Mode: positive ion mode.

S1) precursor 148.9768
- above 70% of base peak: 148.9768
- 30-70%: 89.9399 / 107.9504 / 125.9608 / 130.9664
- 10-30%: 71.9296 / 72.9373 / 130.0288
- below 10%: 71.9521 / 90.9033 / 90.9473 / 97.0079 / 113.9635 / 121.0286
Reads as inorganic or metal-containing ion. tR 0.7 min.

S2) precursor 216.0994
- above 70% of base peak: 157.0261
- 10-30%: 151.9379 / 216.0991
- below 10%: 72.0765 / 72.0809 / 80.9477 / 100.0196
Best ion formula, uncertain: C11H15NNaO2+. tR 1.3 min.
Peak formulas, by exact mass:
216.0991 = precursor
157.0261 = C8H6NaO2+
72.0809 = C4H10N+

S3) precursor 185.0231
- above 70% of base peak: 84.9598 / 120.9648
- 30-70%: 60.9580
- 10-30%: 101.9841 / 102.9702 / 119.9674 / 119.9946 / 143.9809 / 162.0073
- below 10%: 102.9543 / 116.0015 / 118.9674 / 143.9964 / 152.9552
Reads as inorganic or metal-containing ion. tR 5.7 min.

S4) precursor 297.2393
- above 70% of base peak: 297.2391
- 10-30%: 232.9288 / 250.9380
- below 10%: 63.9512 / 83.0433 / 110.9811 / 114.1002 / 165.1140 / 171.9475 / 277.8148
Reads as inorganic or metal-containing ion. This scan alone may not settle the call. tR 7.2 min.

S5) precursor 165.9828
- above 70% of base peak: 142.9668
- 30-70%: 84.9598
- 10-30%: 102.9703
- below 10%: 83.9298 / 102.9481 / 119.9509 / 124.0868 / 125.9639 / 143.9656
Reads as inorganic or metal-containing ion. tR 7.3 min.

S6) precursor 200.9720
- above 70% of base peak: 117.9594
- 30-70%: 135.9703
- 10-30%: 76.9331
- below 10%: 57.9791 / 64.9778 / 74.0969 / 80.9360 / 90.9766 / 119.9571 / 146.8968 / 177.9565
Reads as inorganic or metal-containing ion. tR 7.8 min.

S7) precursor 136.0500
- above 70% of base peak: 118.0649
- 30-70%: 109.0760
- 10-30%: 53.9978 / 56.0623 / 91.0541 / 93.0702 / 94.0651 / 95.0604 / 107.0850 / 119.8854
No formula scored well. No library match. tR 8.2 min.

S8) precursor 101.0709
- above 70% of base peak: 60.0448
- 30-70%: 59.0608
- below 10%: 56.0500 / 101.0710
Best ion formula, uncertain: C4H9N2O+. tR 8.8 min.
Peak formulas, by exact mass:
101.0710 = precursor
60.0448 = C2H6NO+
59.0608 = C2H7N2+
56.0500 = C3H6N+

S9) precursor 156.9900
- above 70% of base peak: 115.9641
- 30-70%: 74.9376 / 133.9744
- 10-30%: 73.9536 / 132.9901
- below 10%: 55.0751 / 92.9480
Reads as inorganic or metal-containing ion. tR 9.8 min.

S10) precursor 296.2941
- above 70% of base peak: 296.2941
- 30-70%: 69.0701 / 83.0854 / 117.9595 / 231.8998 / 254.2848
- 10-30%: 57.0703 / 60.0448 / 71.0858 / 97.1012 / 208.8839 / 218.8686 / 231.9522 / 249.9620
Best ion formula, uncertain: C19H38NO+. This spectrum alone may not be enough to confirm it. tR 11.9 min.
Peak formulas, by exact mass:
296.2941 = precursor
254.2848 = C17H36N+
97.1012 = C7H13+
83.0854 = C6H11+
71.0858 = C5H11+
69.0701 = C5H9+
60.0448 = C2H6NO+
57.0703 = C4H9+

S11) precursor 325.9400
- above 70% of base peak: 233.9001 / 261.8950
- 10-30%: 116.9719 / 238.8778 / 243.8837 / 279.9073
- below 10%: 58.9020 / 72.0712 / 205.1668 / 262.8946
Reads as inorganic or metal-containing ion. tR 11.9 min.

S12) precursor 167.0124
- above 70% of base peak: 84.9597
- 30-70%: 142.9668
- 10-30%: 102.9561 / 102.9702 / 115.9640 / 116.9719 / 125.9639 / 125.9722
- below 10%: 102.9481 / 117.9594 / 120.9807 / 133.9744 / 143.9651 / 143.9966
Reads as inorganic or metal-containing ion. tR 11.9 min.

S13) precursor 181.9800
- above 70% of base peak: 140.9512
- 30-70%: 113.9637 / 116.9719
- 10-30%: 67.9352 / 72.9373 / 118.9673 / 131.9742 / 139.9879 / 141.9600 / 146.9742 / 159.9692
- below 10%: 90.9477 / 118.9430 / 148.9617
Reads as inorganic or metal-containing ion. tR 12.2 min.

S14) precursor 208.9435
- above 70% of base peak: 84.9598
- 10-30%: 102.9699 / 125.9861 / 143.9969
Reads as inorganic or metal-containing ion. tR 12.4 min.

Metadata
Mass spectrometer: Q Exactive
Sample: run type: blank
Title: Fecal characterization test dataset
Accession: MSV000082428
